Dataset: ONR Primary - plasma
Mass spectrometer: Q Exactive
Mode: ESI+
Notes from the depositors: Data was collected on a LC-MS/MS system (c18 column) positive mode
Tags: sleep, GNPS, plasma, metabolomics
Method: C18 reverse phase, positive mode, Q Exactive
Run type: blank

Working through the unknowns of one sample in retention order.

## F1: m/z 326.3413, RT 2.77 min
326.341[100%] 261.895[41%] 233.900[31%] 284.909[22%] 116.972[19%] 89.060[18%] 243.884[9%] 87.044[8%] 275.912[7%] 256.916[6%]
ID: No formula scored well. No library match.

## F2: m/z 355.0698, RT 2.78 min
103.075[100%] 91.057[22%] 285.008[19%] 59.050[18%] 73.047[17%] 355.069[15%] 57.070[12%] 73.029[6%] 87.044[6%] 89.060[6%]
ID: No formula scored well. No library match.

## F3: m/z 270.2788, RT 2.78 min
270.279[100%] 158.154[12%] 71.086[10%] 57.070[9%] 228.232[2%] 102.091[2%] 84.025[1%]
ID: No formula scored well. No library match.

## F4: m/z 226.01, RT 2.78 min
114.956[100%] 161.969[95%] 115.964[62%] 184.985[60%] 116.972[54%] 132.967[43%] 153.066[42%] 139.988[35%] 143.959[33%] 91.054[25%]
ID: Reads as inorganic or metal-containing ion. Estimated probability 0.80.

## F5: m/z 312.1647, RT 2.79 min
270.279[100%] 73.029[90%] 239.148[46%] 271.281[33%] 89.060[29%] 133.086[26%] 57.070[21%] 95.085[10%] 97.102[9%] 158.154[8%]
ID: No formula scored well. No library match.

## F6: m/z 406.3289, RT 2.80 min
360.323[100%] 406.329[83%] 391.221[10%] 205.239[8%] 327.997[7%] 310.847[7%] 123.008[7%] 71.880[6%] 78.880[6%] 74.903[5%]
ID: No formula scored well. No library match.

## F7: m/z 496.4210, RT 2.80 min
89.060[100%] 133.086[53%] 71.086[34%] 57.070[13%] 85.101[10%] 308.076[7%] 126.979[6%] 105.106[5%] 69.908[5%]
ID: No formula scored well. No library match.

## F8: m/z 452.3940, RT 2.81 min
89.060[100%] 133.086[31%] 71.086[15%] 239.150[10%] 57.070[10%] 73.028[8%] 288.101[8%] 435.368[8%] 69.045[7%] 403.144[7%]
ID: No formula scored well. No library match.

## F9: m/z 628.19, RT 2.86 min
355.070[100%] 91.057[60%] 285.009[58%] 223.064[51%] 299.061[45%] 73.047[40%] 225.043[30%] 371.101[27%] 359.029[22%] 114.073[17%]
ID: Reads as siloxane background ion. Estimated probability 0.95.

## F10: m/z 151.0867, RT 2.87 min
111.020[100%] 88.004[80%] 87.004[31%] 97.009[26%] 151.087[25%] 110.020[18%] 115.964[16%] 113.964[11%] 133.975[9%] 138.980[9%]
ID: No formula scored well. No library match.

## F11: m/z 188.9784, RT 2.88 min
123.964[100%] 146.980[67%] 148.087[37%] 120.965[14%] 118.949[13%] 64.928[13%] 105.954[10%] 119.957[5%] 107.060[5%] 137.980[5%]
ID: Reads as inorganic or metal-containing ion. Estimated probability 0.80.

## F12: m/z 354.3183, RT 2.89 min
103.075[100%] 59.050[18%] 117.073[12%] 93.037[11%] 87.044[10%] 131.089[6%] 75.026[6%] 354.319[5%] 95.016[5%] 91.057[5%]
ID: No formula scored well. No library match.

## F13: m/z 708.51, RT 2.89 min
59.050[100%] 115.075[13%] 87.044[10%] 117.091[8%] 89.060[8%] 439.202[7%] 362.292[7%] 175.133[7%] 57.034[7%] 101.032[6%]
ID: No formula scored well. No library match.

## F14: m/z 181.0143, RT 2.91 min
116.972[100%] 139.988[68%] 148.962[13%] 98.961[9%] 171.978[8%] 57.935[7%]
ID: Reads as inorganic or metal-containing ion. Estimated probability 0.80.

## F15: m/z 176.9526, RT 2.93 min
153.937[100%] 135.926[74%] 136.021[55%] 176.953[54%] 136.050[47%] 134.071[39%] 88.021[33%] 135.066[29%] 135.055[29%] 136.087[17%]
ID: No formula scored well. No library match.

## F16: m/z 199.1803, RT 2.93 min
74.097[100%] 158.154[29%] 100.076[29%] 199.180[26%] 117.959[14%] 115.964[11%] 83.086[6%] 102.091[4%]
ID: No formula scored well. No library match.

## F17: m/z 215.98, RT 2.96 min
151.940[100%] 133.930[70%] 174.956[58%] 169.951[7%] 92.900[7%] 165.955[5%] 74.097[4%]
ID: Reads as inorganic or metal-containing ion. Estimated probability 0.80.

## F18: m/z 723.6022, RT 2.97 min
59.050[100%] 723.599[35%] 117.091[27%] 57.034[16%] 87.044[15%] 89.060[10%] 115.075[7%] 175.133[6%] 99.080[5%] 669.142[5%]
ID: No formula scored well. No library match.

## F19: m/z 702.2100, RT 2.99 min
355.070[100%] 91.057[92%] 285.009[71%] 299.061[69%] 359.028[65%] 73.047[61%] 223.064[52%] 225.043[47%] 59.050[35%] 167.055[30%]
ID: Reads as siloxane background ion. Estimated probability 0.95.

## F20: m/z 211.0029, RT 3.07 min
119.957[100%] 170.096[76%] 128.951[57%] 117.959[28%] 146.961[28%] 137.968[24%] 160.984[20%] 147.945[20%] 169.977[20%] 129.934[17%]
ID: Reads as inorganic or metal-containing ion. Estimated probability 0.80.

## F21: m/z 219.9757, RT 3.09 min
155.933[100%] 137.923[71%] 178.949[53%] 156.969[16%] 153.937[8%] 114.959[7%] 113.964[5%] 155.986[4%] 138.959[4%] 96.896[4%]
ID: Reads as inorganic or metal-containing ion. Estimated probability 0.80.

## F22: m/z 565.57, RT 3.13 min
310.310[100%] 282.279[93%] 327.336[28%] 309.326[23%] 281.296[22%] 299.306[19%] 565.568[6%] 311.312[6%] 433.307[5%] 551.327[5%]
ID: No formula scored well. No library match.

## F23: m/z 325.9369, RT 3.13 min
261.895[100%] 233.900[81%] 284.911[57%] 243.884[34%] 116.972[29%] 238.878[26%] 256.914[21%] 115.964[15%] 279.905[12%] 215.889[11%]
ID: Reads as inorganic or metal-containing ion. Estimated probability 0.80.

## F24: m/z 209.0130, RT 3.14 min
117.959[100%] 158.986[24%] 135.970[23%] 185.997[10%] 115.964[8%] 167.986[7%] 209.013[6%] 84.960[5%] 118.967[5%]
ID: Reads as inorganic or metal-containing ion. Estimated probability 0.80.

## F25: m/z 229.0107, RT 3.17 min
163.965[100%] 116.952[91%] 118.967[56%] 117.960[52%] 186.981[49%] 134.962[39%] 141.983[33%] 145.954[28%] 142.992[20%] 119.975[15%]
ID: Reads as inorganic or metal-containing ion. Estimated probability 0.80.

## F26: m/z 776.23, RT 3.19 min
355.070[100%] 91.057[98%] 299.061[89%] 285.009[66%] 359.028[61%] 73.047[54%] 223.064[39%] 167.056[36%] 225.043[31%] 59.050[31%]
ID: No formula scored well. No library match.

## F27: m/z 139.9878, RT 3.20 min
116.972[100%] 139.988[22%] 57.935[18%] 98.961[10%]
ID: Reads as inorganic or metal-containing ion. Estimated probability 0.80.

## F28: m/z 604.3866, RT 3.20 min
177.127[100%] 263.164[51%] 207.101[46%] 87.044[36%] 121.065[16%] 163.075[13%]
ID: No formula scored well. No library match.

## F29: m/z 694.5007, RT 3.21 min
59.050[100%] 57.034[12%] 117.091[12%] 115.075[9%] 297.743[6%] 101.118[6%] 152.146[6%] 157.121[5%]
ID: No formula scored well. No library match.

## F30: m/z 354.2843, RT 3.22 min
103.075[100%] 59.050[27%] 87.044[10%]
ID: No formula scored well. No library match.

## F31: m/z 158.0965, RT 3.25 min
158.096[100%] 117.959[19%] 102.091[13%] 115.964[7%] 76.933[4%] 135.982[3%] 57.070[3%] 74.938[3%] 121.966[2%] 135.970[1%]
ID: Reads as inorganic or metal-containing ion. Estimated probability 0.80.

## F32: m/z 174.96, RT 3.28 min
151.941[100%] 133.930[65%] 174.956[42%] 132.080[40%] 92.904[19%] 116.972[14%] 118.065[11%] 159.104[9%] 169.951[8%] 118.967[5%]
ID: No formula scored well. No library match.

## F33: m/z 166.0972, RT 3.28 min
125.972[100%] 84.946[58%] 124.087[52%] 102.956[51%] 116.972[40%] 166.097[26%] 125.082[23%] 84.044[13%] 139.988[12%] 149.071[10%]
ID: No formula scored well. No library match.

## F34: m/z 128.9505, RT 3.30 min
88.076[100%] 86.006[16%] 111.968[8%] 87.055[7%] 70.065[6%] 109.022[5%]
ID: No formula scored well. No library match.
